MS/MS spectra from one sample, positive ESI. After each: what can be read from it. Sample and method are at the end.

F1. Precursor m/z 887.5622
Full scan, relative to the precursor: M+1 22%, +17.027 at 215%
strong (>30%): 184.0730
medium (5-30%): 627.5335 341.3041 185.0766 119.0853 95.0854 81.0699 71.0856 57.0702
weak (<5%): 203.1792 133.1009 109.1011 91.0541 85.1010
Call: Fragments with one fitting formula: 119.0853 C9H11+, 95.0854 C7H11+, 81.0699 C6H9+, 71.0856 C5H11+, 57.0702 C4H9+. Observed at 17.6 min. Collision energy 27.5.

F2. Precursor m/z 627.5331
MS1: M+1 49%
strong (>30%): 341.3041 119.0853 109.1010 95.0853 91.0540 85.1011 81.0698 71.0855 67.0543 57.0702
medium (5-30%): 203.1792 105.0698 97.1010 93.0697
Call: Tentative composition C41H71O4+. Confidence 0.51. Observed at 17.3 min. Collision energy 27.5.
Assigned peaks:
  57.0702 = C4H9+
  67.0543 = C5H7+
  71.0855 = C5H11+
  81.0698 = C6H9+
  85.1011 = C6H13+
  91.0540 = C7H7+
  93.0697 = C7H9+
  95.0853 = C7H11+
  97.1010 = C7H13+
  105.0698 = C8H9+
  109.1010 = C8H13+
  119.0853 = C9H11+
  203.1792 = C15H23+
  341.3041 = C21H41O3+

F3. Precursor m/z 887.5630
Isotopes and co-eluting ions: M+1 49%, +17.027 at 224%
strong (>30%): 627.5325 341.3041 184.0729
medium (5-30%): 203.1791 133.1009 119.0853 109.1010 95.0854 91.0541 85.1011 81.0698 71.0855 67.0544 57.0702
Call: Fragments with one fitting formula: 133.1009 C10H13+, 119.0853 C9H11+, 109.1010 C8H13+, 95.0854 C7H11+, 91.0541 C7H7+, 85.1011 C6H13+, 81.0698 C6H9+, 71.0855 C5H11+, 67.0544 C5H7+, 57.0702 C4H9+. Commonly read as 91.0541 (benzyl or tropylium), though other structures fit. Observed at 17.4 min. Collision energy 27.5.

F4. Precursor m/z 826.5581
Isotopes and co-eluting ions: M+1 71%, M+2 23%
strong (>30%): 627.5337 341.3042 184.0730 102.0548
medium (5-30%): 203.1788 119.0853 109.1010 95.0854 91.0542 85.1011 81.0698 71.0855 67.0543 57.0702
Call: Likely formula C45H80NO10P ([M+H]+, ion C45H81NO10P+). Likely class: Glycerophospholipids. Confidence 0.90. Observed at 17.3 min. Collision energy 27.5.
Assigned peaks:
  57.0702 = C4H9+
  67.0543 = C5H7+
  71.0855 = C5H11+
  81.0698 = C6H9+
  85.1011 = C6H13+
  91.0542 = C7H7+
  95.0854 = C7H11+
  102.0548 = C4H8NO2+
  109.1010 = C8H13+
  119.0853 = C9H11+
  203.1788 = C15H23+
  341.3042 = C21H41O3+
  627.5337 = C41H71O4+ (C4H10NO6P lost)
Chance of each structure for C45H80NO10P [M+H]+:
  CCCCCC=CCC=CCC=CCC=CCCCC(=O)OC(COC(=O)CCCCCCCCCCCCCCCCC)COP(=O)(O)OCCNCC(=O)O, p=0.30
  CCCCCC=CCC=CCC=CCC=CCCCC(=O)OCC(COP(=O)(O)OCCNCC(=O)O)OC(=O)CCCCCCCCCCCCCCCCC (in silico), p=0.03
  none of these, p=0.67

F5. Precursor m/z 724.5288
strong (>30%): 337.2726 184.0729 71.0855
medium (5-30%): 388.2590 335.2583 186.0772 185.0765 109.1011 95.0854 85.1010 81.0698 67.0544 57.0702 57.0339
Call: Tentative composition C41H75NO7P+. This scan alone may not settle the call. Confidence 0.87. Observed at 17.5 min. Collision energy 27.5.
Assigned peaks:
  57.0339 = C3H5O+
  57.0702 = C4H9+
  67.0544 = C5H7+
  71.0855 = C5H11+
  81.0698 = C6H9+
  85.1010 = C6H13+
  95.0854 = C7H11+
  109.1011 = C8H13+
  335.2583 = C21H35O3+
  337.2726 = C21H37O3+
  388.2590 = C24H36O4+•

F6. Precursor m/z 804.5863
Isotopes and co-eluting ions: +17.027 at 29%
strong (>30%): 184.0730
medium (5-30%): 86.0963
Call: Likely formula C47H82NO7P ([M+H]+, ion C47H83NO7P+). This scan alone may not settle the call. Confidence 0.88. Observed at 17.5 min. Collision energy 27.5.
Assigned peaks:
  86.0963 = C5H12N+

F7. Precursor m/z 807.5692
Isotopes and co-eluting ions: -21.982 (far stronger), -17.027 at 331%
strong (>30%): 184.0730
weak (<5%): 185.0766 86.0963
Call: Probably PC 38:6, C46H80NO8P, as [M+H]+. The selected precursor is its M+1 isotope peak. Confidence 0.88. Observed at 17.7 min. Collision energy 27.5.

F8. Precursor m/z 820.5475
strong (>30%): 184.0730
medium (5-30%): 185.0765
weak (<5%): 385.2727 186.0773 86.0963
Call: Probably PC 38:7;O, C46H78NO9P, as [M+H]+. Confidence 0.88. The spectrum may be mixed. Observed at 17.5 min. Collision energy 27.5.
Assigned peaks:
  86.0963 = C5H12N+

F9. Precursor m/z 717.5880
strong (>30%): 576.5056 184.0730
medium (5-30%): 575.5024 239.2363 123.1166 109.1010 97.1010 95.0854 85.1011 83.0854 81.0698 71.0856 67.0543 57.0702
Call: The ion is C40H82N2O6P+. Likely class: Sphingolipids. Confidence 0.91. The spectrum may be mixed. Observed at 17.8 min. Collision energy 27.5.
Assigned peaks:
  57.0702 = C4H9+
  67.0543 = C5H7+
  71.0856 = C5H11+
  81.0698 = C6H9+
  83.0854 = C6H11+
  85.1011 = C6H13+
  95.0854 = C7H11+
  97.1010 = C7H13+
  109.1010 = C8H13+
  123.1166 = C9H15+
  239.2363 = C16H31O+

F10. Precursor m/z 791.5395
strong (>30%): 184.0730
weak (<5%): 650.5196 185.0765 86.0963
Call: Tentative composition C45H77NO8P+. The spectrum may be mixed. Observed at 17.7 min. Collision energy 27.5.

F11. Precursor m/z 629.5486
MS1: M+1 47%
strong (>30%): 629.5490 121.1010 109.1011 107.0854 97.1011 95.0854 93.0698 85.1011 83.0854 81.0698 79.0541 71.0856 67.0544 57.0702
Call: Tentative composition C41H73O4+. Confidence 0.74. Observed at 17.4 min. Collision energy 27.5.
Assigned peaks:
  57.0702 = C4H9+
  67.0544 = C5H7+
  71.0856 = C5H11+
  79.0541 = C6H7+
  81.0698 = C6H9+
  83.0854 = C6H11+
  85.1011 = C6H13+
  93.0698 = C7H9+
  95.0854 = C7H11+
  97.1011 = C7H13+
  107.0854 = C8H11+
  109.1011 = C8H13+
  121.1010 = C9H13+
  629.5490 = C41H73O4+ precursor

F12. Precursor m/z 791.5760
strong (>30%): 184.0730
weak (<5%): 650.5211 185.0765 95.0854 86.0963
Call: Probably PC O-38:7, C46H80NO7P, as [M+H]+. The selected precursor is its M+1 isotope peak. Confidence 0.87. Observed at 17.6 min. Collision energy 27.5.

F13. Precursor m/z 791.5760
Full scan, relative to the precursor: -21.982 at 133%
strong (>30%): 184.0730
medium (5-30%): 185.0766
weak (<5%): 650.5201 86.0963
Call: Probably PC O-38:7, C46H80NO7P, as [M+H]+. The selected precursor is its M+1 isotope peak. Confidence 0.88. Observed at 17.8 min. Collision energy 27.5.

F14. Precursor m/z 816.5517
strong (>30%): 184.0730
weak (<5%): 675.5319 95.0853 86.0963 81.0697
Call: Tentative composition C45H80NNaO8P+. Another ion of the same compound would help confirm this. Confidence 0.73. The spectrum may be mixed. Observed at 17.5 min. Collision energy 27.5.
Assigned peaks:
  86.0963 = C5H12N+

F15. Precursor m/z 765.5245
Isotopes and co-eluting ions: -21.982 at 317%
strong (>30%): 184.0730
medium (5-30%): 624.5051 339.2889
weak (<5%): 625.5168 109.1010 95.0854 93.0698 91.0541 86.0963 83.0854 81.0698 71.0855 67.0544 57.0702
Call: The ion is C43H75NO8P+. Likely class: Glycerophospholipids. The selected precursor is its M+1 isotope peak. Confidence 0.98. Observed at 17.7 min. Collision energy 27.5.

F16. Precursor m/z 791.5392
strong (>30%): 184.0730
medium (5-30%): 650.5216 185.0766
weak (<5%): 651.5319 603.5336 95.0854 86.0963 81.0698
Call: The ion is C45H77NO8P+. The selected precursor is its M+1 isotope peak. Confidence 0.97. The spectrum may be mixed. Observed at 17.5 min. Collision energy 27.5.

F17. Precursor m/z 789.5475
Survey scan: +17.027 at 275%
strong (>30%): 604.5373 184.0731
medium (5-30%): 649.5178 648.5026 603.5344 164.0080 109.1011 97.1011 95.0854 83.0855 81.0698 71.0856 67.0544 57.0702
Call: Probably PS 36:2, C42H78NO10P, as [M+H]+. The selected precursor is its M+1 isotope peak. Confidence 0.85. Observed at 17.4 min. Collision energy 27.5.

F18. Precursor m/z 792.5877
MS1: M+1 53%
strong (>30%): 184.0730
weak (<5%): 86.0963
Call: Probably PC O-38:6, C46H82NO7P, as [M+H]+. Confidence 0.87. Observed at 17.8 min. Collision energy 27.5.
Assigned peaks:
  86.0963 = C5H12N+

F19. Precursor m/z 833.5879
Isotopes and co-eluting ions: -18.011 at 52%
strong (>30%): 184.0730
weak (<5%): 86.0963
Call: Lipid PC 40:7 (C48H82NO8P, [M+H]+); chains and positions are not fixed. The selected precursor is its M+1 isotope peak. Confidence 0.90. Observed at 17.4 min. Collision energy 27.5.

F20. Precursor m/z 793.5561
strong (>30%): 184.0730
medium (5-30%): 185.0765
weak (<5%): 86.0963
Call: Tentative composition C45H79NO8P+. The spectrum may be mixed. Observed at 17.8 min. Collision energy 27.5.

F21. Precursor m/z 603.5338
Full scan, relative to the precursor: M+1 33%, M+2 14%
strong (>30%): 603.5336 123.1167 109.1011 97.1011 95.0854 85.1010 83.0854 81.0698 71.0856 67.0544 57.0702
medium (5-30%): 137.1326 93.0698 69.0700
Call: Likely formula C39H72O5 ([M+H-H2O]+, ion C39H71O4+). Confidence 0.86. Observed at 17.7 min. Collision energy 27.5.
Assigned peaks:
  57.0702 = C4H9+
  67.0544 = C5H7+
  69.0700 = C5H9+
  71.0856 = C5H11+
  81.0698 = C6H9+
  83.0854 = C6H11+
  85.1010 = C6H13+
  93.0698 = C7H9+
  95.0854 = C7H11+
  97.1011 = C7H13+
  109.1011 = C8H13+
  123.1167 = C9H15+
  137.1326 = C10H17+
  603.5336 = C39H71O4+ precursor

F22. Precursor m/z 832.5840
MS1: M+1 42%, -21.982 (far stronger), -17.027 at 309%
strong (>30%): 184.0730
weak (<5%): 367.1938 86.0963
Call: Tentative composition C46H84NNaO8P+. Another ion of the same compound would help confirm this. Confidence 0.89. Observed at 17.8 min. Collision energy 27.5.
Assigned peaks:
  86.0963 = C5H12N+

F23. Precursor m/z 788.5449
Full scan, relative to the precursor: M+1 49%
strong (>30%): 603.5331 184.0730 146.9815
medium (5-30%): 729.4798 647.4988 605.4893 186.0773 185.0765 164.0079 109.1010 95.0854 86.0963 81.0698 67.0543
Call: Likely formula C42H78NO10P ([M+H]+, ion C42H79NO10P+). Likely class: Glycerophospholipids. This scan alone may not settle the call. Confidence 0.89. Observed at 17.6 min. Collision energy 27.5.
Assigned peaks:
  67.0543 = C5H7+
  81.0698 = C6H9+
  86.0963 = C5H12N+
  95.0854 = C7H11+
  109.1010 = C8H13+
  603.5331 = C39H71O4+ (C3H8NO6P lost)
  605.4893 = C34H70O6P+ (C8H9NO4 lost)
  647.4988 = C36H72O7P+ (C6H7NO3 lost)

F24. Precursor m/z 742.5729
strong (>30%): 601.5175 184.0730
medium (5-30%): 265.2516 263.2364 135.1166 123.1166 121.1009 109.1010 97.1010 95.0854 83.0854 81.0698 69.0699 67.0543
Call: Likely formula C42H80NO7P ([M+H]+, ion C42H81NO7P+). Likely class: Glycerophospholipids. Confidence 0.79. The spectrum may be mixed. Observed at 17.6 min. Collision energy 27.5.
Assigned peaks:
  67.0543 = C5H7+
  69.0699 = C5H9+
  81.0698 = C6H9+
  83.0854 = C6H11+
  95.0854 = C7H11+
  97.1010 = C7H13+
  109.1010 = C8H13+
  121.1009 = C9H13+
  123.1166 = C9H15+
  135.1166 = C10H15+
  263.2364 = C18H31O+
  265.2516 = C18H33O+
  601.5175 = C39H69O4+ (C3H12NO3P lost)

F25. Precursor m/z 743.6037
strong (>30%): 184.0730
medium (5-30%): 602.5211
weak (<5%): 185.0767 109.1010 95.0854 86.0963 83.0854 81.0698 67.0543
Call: Probably SM 37:2;O2, C42H83N2O6P, as [M+H]+. Confidence 0.84. The spectrum may be mixed. Observed at 17.6 min. Collision energy 27.5.
Assigned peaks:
  95.0854 = C7H11+

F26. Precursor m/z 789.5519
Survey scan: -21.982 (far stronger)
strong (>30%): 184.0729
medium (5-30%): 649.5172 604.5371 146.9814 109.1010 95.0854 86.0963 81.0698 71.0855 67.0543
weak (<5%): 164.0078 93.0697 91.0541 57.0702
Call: Fragments with one fitting formula: 109.1010 C8H13+, 95.0854 C7H11+, 86.0963 C5H12N+, 81.0698 C6H9+, 71.0855 C5H11+, 67.0543 C5H7+. Observed at 17.6 min. Collision energy 27.5.

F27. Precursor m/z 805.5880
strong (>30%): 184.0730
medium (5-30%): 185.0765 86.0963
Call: Tentative composition C47H83NO7P+. Observed at 17.5 min. Collision energy 27.5.

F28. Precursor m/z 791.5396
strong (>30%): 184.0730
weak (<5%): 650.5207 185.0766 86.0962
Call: Tentative composition C45H77NO8P+. The spectrum may be mixed. Observed at 17.3 min. Collision energy 27.5.

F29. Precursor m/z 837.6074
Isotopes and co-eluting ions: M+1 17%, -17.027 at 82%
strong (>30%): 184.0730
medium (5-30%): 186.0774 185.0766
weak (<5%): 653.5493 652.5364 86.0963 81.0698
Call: Tentative composition C47H86N2O8P+. Observed at 17.7 min. Collision energy 27.5.
Assigned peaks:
  86.0963 = C5H12N+

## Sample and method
Instrument: Thermo Q Exactive Orbitrap
Study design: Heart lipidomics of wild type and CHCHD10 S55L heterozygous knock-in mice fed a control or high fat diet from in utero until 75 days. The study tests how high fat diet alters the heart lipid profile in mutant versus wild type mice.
Method: positive mode
Run type: pooled QC
Sample: sample source: Heart; genotype: WT; chromatography: Reversed phase; Imtakt Cadenza CD-C18 (150 x 2.1mm, 3um)
Data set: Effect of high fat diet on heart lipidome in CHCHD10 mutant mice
